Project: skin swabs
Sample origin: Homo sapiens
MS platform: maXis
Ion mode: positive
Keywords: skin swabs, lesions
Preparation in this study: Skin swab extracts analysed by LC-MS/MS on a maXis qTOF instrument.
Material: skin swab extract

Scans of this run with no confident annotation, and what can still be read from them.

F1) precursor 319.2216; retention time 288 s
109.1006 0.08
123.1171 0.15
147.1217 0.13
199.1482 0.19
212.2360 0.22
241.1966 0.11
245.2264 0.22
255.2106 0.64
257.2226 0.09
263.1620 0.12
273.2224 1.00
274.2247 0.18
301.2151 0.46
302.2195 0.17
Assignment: No annotation.

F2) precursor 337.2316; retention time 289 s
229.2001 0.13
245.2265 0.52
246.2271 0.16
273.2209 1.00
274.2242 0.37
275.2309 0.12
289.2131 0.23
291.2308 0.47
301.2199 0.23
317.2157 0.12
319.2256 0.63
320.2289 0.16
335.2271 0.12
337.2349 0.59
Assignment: Best ion formula, uncertain: C20H31O4+. The selected precursor is its M+2 isotope peak. Confidence 0.65.

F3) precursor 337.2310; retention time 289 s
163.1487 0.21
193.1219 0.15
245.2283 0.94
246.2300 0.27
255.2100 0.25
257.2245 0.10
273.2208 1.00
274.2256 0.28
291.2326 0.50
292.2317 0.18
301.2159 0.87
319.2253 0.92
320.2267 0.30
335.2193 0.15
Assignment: By mass alone: 163.1487 C12H19+.

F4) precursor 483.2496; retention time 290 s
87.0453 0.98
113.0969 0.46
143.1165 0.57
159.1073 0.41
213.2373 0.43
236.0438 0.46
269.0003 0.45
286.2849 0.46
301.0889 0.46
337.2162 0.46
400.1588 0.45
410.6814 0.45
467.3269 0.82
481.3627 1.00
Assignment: By mass alone: 87.0453 C4H7O2+.

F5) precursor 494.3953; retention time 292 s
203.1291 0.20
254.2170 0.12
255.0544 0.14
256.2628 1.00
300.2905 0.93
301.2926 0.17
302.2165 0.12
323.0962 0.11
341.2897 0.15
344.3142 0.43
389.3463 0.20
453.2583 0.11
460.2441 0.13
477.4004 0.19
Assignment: Ranked ion formulas (unconfirmed): C28H52N3O4+ 0.13.

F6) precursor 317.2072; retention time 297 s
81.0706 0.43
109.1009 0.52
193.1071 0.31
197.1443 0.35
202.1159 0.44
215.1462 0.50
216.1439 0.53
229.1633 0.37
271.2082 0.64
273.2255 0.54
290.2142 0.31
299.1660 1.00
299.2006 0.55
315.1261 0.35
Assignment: Composition C20H29O3+; not identified further. This scan alone may not settle the call. Some main peaks are unassigned, so the spectrum may be mixed.

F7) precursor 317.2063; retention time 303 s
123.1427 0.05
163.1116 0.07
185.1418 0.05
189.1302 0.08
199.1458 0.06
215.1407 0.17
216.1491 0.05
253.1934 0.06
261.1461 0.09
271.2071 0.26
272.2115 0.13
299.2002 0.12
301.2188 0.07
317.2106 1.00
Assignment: Best ion formula, uncertain: C15H29N2O5+. This spectrum alone may not be enough to confirm it.

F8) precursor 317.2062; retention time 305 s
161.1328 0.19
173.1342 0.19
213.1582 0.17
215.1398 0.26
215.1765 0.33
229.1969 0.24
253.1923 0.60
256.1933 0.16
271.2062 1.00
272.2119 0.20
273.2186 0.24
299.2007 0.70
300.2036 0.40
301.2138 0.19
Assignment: Precursor loses CO2 to 273.2186, CH2O2 + H2O to 253.1923.
